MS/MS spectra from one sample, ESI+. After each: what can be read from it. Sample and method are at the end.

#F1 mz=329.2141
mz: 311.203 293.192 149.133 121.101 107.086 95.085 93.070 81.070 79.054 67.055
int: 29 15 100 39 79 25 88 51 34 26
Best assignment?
Losses from the precursor: H2O to 311.203, 2 H2O to 293.192. Formula candidates: C18H33O3S+ (score 0.71, explains 100%). Assuming C18H33O3S+: fragments: 311.203 C18H31O2S+, 293.192 C18H29OS+, 149.133 C11H17+, 121.101 C9H13+, 107.086 C8H11+, 95.085 C7H11+, 93.070 C7H9+, 81.070 C6H9+, 79.054 C6H7+, 67.055 C5H7+. It comes off at 325 s.

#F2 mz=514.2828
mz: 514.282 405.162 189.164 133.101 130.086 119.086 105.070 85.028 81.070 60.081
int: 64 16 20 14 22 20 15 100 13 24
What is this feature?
Formula candidates: C26H44NO7S+ (score 0.76, explains 92%). Assuming C26H44NO7S+: assigned ions: 189.164 C14H21+, 130.086 C6H12NO2+, 119.086 C9H11+, 105.070 C8H9+, 85.028 C4H5O2+, 81.070 C6H9+, 60.081 C3H10N+. It comes off at 328 s.

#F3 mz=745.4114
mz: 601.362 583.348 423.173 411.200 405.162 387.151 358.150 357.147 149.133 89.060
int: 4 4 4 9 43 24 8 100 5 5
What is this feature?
Low-mass fragments fit 149.133 C11H17+, 89.060 C4H9O2+. It comes off at 329 s.

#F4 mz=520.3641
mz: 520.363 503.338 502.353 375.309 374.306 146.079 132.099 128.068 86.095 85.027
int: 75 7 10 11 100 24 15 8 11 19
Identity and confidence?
Tentative composition C30H50NO6+. It comes off at 330 s.
Assigned peaks: 374.306 C24H40NO2+ | 502.353 C30H48NO5+ (loss of H2O) | 503.338 C30H47O6+ (loss of NH3) | 520.363 precursor

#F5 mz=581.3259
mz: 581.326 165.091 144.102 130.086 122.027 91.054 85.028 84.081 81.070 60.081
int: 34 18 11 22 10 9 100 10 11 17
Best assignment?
Low-mass fragments fit 144.102 C7H14NO2+, 130.086 C6H12NO2+, 91.054 C7H7+, 85.028 C4H5O2+, 84.081 C5H10N+, 81.070 C6H9+, 60.081 C3H10N+. Formula candidates: C26H49N2O12+ (score 0.09, explains 95%). It comes off at 330 s.

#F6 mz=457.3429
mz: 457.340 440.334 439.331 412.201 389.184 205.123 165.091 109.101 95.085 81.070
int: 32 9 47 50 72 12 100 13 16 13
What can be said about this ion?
Likely formula C28H44N2O3 ([M+H]+, ion C28H45N2O3+). This scan alone may not settle the call. It comes off at 330 s.
Assigned peaks: 81.070 C6H9+ | 95.085 C7H11+ | 109.101 C8H13+ | 165.091 C10H13O2+ | 205.123 C13H17O2+ | 439.331 C28H43N2O2+ (loss of H2O) | 457.340 precursor

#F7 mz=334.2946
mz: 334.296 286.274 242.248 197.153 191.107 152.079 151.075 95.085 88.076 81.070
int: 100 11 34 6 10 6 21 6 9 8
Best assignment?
Tentative composition C18H40NO4+. It comes off at 336 s.
Assigned peaks: 81.070 C6H9+ | 88.076 C4H10NO+ | 95.085 C7H11+ | 242.248 C15H32NO+ (loss of C3H8O3) | 286.274 C17H36NO2+ (loss of CH4O2) | 334.296 precursor

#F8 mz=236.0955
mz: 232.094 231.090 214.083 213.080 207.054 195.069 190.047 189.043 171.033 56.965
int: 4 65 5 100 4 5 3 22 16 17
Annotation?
Probably not a sample metabolite as such: calcium adduct ion, CaC11H18NO2+. It comes off at 338 s.

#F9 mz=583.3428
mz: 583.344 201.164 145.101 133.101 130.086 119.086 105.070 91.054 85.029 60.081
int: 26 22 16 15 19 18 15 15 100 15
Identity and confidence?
Low-mass fragments fit 145.101 C11H13+, 130.086 C6H12NO2+, 119.086 C9H11+, 105.070 C8H9+, 91.054 C7H7+, 85.029 C4H5O2+, 60.081 C3H10N+. It comes off at 345 s.

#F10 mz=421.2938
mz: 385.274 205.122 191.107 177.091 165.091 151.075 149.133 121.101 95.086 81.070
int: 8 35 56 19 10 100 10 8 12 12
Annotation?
Likely formula C25H40O5 ([M+H]+, ion C25H41O5+). It comes off at 348 s.
Assigned peaks: 81.070 C6H9+ | 95.086 C7H11+ | 121.101 C9H13+ | 149.133 C11H17+ | 151.075 C9H11O2+ | 165.091 C10H13O2+ | 177.091 C11H13O2+ | 191.107 C12H15O2+ | 205.122 C13H17O2+ | 385.274 C25H37O3+ (loss of 2 H2O)

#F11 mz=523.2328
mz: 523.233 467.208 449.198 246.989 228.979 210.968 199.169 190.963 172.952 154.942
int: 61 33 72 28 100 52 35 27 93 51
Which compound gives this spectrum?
No annotation. It comes off at 353 s.

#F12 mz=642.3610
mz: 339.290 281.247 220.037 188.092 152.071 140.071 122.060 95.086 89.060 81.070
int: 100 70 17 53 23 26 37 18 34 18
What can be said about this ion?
Low-mass fragments fit 152.071 C8H10NO2+, 140.071 C7H10NO2+, 122.060 C7H8NO+, 95.086 C7H11+, 89.060 C4H9O2+, 81.070 C6H9+. Formula candidates: C29H57NO12P+ (score 0.31, explains 97%); C34H53NNaO9+ (score 0.10, explains 97%). It comes off at 366 s.

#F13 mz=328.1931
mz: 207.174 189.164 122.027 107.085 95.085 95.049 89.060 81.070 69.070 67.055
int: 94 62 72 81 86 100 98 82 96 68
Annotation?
Tentative composition C17H30NO3S+. This scan alone may not settle the call. It comes off at 375 s.
Assigned peaks: 67.055 C5H7+ | 69.070 C5H9+ | 81.070 C6H9+ | 95.049 C6H7O+ | 95.085 C7H11+ | 107.085 C8H11+ | 122.027 C3H8NO2S+ | 189.164 C14H21+ | 207.174 C14H23O+

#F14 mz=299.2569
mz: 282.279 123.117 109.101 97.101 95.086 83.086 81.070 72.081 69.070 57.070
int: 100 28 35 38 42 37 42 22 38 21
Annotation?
Ion formula C18H35O3+; adduct and structure open. It comes off at 386 s.
Assigned peaks: 57.070 C4H9+ | 69.070 C5H9+ | 81.070 C6H9+ | 83.086 C6H11+ | 95.086 C7H11+ | 97.101 C7H13+ | 109.101 C8H13+ | 123.117 C9H15+

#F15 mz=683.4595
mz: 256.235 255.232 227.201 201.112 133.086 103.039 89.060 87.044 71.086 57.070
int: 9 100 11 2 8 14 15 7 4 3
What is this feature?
Tentative composition C34H67O13+. It comes off at 434 s.
Assigned peaks: 87.044 C4H7O2+ | 89.060 C4H9O2+ | 103.039 C4H7O3+ | 227.201 C14H27O2+ | 255.232 C16H31O2+

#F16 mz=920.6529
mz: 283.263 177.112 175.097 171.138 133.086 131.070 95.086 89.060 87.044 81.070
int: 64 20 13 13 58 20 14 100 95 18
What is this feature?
Low-mass fragments fit 131.070 C6H11O3+, 95.086 C7H11+, 89.060 C4H9O2+, 87.044 C4H7O2+, 81.070 C6H9+. It comes off at 470 s.

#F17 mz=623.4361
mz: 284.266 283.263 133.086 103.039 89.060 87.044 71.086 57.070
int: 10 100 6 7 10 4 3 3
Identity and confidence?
Tentatively CCCCCCCCCCCCCCCC(=O)OCCOCCOCCOCCOCCOCCOCCOCC(=O)O or a related isomer (C32H62O11, [M+H]+). It comes off at 475 s.
Assigned peaks: 89.060 C4H9O2+ | 103.039 C4H7O3+ | 283.263 C18H35O2+
Candidates for C32H62O11 [M+H]+, with the chance of each: CCCCCCCCCCCCCCCC(=O)OCCOCCOCCOCCOCCOCCOCCOCC(=O)O, p=0.41 | none of these, p=0.59

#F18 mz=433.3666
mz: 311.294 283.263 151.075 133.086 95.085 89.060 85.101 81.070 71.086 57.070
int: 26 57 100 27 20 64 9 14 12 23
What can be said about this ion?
Likely formula C28H48O3 ([M+H]+, ion C28H49O3+). This scan alone may not settle the call. It comes off at 507 s.
Assigned peaks: 57.070 C4H9+ | 71.086 C5H11+ | 81.070 C6H9+ | 85.101 C6H13+ | 95.085 C7H11+ | 151.075 C9H11O2+ | 283.263 C18H35O2+ | 311.294 C20H39O2+
Candidates for C28H48O3 [M+H]+, with the chance of each: 13'-Hydroxy-gamma-tocopherol, Cc1c(O)cc2c(c1C)OC(C)(CCCC(C)CCCC(C)CCCC(C)CO)CC2, p=0.26 | Cc1cc(O)c(C)c2c1OC(C)(CCCC(C)CCCC(C)CCCC(C)CO)CC2 (in silico), p=0.03 | none of these, p=0.71

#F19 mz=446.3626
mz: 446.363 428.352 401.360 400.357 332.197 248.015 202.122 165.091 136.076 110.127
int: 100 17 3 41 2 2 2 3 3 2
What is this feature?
Tentative composition C28H48NO3+. This scan alone may not settle the call. It comes off at 527 s.
Assigned peaks: 136.076 C8H10NO+ | 165.091 C10H13O2+ | 202.122 C13H16NO+ | 400.357 C27H46NO+ (loss of CH2O2) | 428.352 C28H46NO2+ (loss of H2O) | 446.363 precursor

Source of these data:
Source: Homo sapiens
MS platform: Q Exactive
Study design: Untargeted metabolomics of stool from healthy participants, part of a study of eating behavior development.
Sample metadata: method: C18 RP-UHPLC, Q Exactive, positive mode; extract: ethanol-water (9:1); clinical group: healthy; material: stool
Data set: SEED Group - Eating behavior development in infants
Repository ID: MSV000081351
